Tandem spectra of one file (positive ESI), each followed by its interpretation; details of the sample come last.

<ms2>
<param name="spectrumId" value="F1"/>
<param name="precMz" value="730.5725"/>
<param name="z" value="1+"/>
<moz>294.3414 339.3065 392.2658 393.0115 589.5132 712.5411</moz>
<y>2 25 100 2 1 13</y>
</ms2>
Best ion formula, uncertain: C41H81NO7P+. This scan alone may not settle the call. It comes off at 22.8 min.

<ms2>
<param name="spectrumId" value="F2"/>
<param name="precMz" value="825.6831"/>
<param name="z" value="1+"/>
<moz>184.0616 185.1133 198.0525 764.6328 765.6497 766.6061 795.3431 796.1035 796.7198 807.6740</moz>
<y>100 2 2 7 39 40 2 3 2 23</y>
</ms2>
Composition C48H94N2O6P+; not identified further. This scan alone may not settle the call. It comes off at 22.6 min.

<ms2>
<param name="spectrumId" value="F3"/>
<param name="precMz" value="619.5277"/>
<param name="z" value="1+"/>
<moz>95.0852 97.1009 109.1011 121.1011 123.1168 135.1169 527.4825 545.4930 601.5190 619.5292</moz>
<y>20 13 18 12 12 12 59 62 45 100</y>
<assignment>"C7H11+" "C7H13+" "C8H13+" "C9H13+" "C9H15+" "C10H15+" "C36H63O2+ (loss of C3H8O3)" "C36H65O3+ (loss of C3H6O2)" "C39H69O4+ (loss of H2O)" "C39H71O5+ (precursor)"</assignment>
</ms2>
C39H71O5+; most likely C39H70O5 as [M+H]+. No structure assigned. It comes off at 22.3 min.

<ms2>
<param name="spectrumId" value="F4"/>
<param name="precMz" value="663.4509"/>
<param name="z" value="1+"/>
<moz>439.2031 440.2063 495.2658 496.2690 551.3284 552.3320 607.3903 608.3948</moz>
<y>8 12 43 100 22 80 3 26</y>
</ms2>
[M+H]+ of C42H63O4P, probably Tris(2,4-di-tert-butylphenyl)phosphate, CC(C)(C)c1ccc(OP(=O)(Oc2ccc(C(C)(C)C)cc2C(C)(C)C)Oc2ccc(C(C)(C)C)cc2C(C)(C)C)c(C(C)(C)C)c1. It comes off at 21.0 min.

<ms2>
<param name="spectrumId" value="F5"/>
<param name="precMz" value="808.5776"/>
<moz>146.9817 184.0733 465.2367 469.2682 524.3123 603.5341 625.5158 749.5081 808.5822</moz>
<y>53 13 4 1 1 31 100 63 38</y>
<assignment>"C2H5NaO4P+" "" "" "" "" "" "" "C41H75NaO8P+ (loss of C3H9N)" "C44H84NNaO8P+ (precursor)"</assignment>
</ms2>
Best ion formula, uncertain: C44H84NNaO8P+. Class: Glycerophospholipids. It comes off at 20.8 min.

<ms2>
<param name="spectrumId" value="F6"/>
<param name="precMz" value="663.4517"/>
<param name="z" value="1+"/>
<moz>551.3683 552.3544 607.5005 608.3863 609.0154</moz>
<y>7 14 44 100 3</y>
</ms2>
Composition C42H64O4P+; not identified further. This scan alone may not settle the call. Much of the strong signal is not assigned to this ion. It comes off at 21.4 min.

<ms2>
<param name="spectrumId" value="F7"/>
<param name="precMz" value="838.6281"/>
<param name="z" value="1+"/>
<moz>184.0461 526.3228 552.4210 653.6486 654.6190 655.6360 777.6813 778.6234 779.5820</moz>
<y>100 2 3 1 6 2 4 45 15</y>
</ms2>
Best ion formula, uncertain: C48H89NO8P+. This scan alone may not settle the call. It comes off at 22.0 min.

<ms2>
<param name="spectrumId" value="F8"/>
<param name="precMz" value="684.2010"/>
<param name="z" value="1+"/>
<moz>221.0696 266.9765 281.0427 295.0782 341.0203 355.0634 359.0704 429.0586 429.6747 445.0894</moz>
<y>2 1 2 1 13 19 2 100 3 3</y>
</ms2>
Reads as siloxane background ion. This scan alone may not settle the call. It comes off at 21.6 min.

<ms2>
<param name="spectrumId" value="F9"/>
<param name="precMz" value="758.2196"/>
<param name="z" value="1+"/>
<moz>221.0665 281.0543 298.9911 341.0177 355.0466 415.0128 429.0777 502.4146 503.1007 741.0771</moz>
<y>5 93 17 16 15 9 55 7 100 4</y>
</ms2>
Reads as siloxane background ion. It comes off at 22.7 min.

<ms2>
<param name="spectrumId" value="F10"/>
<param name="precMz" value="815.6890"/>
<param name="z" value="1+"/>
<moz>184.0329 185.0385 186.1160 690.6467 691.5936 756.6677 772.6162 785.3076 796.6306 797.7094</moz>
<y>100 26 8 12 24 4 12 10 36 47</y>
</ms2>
Best ion formula, uncertain: C47H94N2O6P+. The selected precursor is its M+2 isotope peak. It comes off at 22.8 min.

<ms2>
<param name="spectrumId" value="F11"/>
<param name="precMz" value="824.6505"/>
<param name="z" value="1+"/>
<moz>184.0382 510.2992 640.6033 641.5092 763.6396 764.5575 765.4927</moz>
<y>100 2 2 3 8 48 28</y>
<assignment>"C11H6NO2+" "" "" "" "" "" ""</assignment>
</ms2>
Best ion formula, uncertain: C48H91NO7P+. Class: Glycerophospholipids. It comes off at 22.4 min.

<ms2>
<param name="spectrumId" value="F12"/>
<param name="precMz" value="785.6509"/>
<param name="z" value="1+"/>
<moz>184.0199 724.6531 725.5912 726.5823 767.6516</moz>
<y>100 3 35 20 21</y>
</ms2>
Best ion formula, uncertain: C45H90N2O6P+. This scan alone may not settle the call. It comes off at 22.4 min.

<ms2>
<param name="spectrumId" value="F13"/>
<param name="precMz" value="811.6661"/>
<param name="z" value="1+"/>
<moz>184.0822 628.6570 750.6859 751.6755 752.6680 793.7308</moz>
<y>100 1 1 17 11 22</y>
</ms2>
Best ion formula, uncertain: C47H92N2O6P+. This scan alone may not settle the call. It comes off at 22.3 min.

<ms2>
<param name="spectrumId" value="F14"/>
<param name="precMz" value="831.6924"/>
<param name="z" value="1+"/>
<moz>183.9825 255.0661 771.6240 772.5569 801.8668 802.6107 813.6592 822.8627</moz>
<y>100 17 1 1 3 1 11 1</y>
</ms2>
Best ion formula, uncertain: C47H96N2O7P+. This scan alone may not settle the call. It comes off at 22.4 min.

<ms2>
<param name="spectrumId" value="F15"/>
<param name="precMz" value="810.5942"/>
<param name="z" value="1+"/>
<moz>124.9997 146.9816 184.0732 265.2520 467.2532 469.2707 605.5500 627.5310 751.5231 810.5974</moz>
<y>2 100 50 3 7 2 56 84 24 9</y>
<assignment>"" "C2H5NaO4P+" "" "" "C23H41NaO6P+" "" "C39H73O4+" "C39H72NaO4+" "C41H77NaO8P+ (loss of C3H9N)" "C44H86NNaO8P+ (precursor)"</assignment>
</ms2>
Composition C44H86NNaO8P+; not identified further. This scan alone may not settle the call. It comes off at 21.8 min.

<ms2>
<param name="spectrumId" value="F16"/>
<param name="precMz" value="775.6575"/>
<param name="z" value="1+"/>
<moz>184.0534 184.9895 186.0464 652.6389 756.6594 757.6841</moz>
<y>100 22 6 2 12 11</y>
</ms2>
Best ion formula, uncertain: C44H90N2O6P+. The selected precursor is its M+2 isotope peak. It comes off at 22.5 min.

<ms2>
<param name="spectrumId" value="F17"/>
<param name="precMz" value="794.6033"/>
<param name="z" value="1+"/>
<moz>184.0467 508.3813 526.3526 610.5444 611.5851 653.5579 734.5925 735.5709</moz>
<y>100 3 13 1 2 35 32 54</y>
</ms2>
Best ion formula, uncertain: C46H85NO7P+. It comes off at 21.4 min.

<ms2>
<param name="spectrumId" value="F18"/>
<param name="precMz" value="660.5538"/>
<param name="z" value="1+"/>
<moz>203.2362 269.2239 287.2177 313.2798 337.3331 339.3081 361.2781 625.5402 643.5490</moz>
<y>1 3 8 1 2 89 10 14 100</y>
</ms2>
Composition C41H74NO5+; not identified further. This scan alone may not settle the call. It comes off at 22.1 min.

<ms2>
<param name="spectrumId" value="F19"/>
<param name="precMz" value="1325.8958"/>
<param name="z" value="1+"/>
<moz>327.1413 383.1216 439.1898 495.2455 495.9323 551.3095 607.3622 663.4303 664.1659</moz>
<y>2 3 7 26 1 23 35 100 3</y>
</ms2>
Best ion formula, uncertain: C84H127O8P2+. This ion alone may not settle the call. Much of the strong signal is not assigned to this ion. It comes off at 20.9 min.

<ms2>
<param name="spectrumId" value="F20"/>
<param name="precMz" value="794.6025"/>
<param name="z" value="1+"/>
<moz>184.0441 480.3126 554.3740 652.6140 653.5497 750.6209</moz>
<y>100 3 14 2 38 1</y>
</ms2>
Composition C46H85NO7P+; not identified further. This scan alone may not settle the call. It comes off at 20.8 min.

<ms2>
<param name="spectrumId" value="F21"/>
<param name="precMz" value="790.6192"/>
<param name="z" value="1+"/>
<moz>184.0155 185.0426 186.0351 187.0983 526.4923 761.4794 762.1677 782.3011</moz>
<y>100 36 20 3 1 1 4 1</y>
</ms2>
Best ion formula, uncertain: C44H87NO8P+. The selected precursor is its M+2 isotope peak. It comes off at 21.9 min.

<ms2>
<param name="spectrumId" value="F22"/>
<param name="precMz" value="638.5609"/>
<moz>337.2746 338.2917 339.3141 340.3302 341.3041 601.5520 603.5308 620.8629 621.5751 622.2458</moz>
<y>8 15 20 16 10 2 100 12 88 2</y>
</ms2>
Best ion formula, uncertain: C39H74NO5+. The selected precursor is its M+2 isotope peak. It comes off at 22.4 min.

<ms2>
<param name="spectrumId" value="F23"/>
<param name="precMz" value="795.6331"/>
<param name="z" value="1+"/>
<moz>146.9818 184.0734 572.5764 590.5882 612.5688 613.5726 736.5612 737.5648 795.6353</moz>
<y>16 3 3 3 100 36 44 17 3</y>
<assignment>"C2H5NaO4P+" "" "" "" "" "" "C41H80NNaO6P+ (loss of C3H9N)" "" "C44H89N2NaO6P+ (precursor)"</assignment>
</ms2>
C44H89N2NaO6P+; most likely C44H89N2O6P as [M+Na]+. No structure assigned. Class: Sphingolipids. It comes off at 22.5 min.

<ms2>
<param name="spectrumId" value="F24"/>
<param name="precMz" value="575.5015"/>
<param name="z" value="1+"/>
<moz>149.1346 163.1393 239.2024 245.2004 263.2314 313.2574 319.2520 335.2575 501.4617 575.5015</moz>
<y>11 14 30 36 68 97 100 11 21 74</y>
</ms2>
Best ion formula, uncertain: C37H67O4+. This scan alone may not settle the call. Much of the strong signal is not assigned to this ion. It comes off at 22.2 min.

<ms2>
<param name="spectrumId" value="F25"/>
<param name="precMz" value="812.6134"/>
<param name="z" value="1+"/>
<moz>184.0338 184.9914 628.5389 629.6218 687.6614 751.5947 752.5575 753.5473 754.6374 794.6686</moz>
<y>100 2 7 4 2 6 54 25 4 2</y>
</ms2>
Best ion formula, uncertain: C46H87NO8P+. This scan alone may not settle the call. It comes off at 21.7 min.

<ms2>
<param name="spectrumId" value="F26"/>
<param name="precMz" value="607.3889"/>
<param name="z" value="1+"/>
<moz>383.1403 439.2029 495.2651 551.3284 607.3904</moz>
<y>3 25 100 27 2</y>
<assignment>"" "C26H32O4P+" "C30H40O4P+" "C34H48O4P+ (loss of C4H8)" "C38H56O4P+ (precursor)"</assignment>
</ms2>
C38H56O4P+; most likely C38H55O4P as [M+H]+. No structure assigned. Class: Organic phosphoric acids and derivatives. It comes off at 20.9 min.
Structure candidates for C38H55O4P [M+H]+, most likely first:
0.16 CC(C)(C)c1ccc(OP(=O)(Oc2ccc(C(C)(C)C)cc2C(C)(C)C)Oc2ccc(C(C)(C)C)cc2C(C)(C)C)cc1 (in silico)
0.04 (2-tert-butylphenyl) bis(2,4-ditert-butylphenyl) phosphate, CC(C)(C)c1ccc(OP(=O)(Oc2ccccc2C(C)(C)C)Oc2ccc(C(C)(C)C)cc2C(C)(C)C)c(C(C)(C)C)c1
0.80 something else

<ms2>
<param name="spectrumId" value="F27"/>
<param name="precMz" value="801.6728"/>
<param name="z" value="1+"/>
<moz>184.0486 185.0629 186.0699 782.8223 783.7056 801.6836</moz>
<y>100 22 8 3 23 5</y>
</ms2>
Tentatively the lipid SM 41:2;O2 (C46H91N2O6P, [M+H]+). The selected precursor is its M+2 isotope peak. It comes off at 22.8 min.

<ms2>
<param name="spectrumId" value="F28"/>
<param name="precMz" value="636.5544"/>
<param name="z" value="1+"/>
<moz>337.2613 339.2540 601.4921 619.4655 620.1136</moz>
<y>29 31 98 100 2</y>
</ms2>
Composition C39H74NO5+; not identified further. This scan alone may not settle the call. Much of the strong signal is not assigned to this ion. It comes off at 22.4 min.

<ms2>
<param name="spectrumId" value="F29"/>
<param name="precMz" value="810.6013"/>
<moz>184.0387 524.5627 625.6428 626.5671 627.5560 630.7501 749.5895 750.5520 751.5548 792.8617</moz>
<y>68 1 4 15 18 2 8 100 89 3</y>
<assignment>"C11H6NO2+" "" "" "C45H72N+" "" "" "" "C44H79O7P+•" "" ""</assignment>
</ms2>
C46H85NO8P+; most likely C46H84NO8P as [M+H]+. No structure assigned. This scan alone may not settle the call. It comes off at 20.8 min.

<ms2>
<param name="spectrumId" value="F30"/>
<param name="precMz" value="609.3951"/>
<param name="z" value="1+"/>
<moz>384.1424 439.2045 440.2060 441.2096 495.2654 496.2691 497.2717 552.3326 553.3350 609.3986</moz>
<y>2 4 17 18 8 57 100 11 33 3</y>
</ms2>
Best ion formula, uncertain: C38H56O4P+. The selected precursor is its M+2 isotope peak. It comes off at 21.0 min.

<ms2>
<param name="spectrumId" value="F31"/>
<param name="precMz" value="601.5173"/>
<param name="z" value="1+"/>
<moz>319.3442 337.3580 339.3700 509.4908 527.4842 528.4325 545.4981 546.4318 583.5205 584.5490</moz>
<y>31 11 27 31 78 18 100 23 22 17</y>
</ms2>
Best ion formula, uncertain: C39H69O4+. It comes off at 22.3 min.

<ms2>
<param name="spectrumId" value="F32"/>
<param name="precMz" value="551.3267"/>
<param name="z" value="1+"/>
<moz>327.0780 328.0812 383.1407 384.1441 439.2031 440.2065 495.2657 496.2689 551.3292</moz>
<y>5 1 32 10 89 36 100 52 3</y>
<assignment>"C18H16O4P+" "" "C22H24O4P+" "" "C26H32O4P+" "" "C30H40O4P+ (loss of C4H8)" "" "C34H48O4P+ (precursor)"</assignment>
</ms2>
C34H48O4P+; most likely C34H47O4P as [M+H]+. No structure assigned. This scan alone may not settle the call. It comes off at 20.9 min.
Structure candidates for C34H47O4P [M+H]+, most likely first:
0.17 bis(2,4-ditert-butylphenyl) phenyl phosphate, CC(C)(C)c1ccc(OP(=O)(Oc2ccccc2)Oc2ccc(C(C)(C)C)cc2C(C)(C)C)c(C(C)(C)C)c1
0.83 something else

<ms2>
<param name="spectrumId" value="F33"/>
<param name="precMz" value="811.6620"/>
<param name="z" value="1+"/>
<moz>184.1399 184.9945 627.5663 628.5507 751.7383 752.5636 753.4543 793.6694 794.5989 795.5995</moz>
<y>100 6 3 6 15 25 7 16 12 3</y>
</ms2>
Best ion formula, uncertain: C47H92N2O6P+. This scan alone may not settle the call. Much of the strong signal is not assigned to this ion. It comes off at 21.9 min.

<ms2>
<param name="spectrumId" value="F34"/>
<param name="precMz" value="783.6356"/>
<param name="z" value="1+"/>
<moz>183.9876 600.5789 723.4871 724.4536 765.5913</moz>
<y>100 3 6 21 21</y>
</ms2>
Composition C45H88N2O6P+; not identified further. This scan alone may not settle the call. It comes off at 20.5 min.

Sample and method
Source: Homo sapiens
Study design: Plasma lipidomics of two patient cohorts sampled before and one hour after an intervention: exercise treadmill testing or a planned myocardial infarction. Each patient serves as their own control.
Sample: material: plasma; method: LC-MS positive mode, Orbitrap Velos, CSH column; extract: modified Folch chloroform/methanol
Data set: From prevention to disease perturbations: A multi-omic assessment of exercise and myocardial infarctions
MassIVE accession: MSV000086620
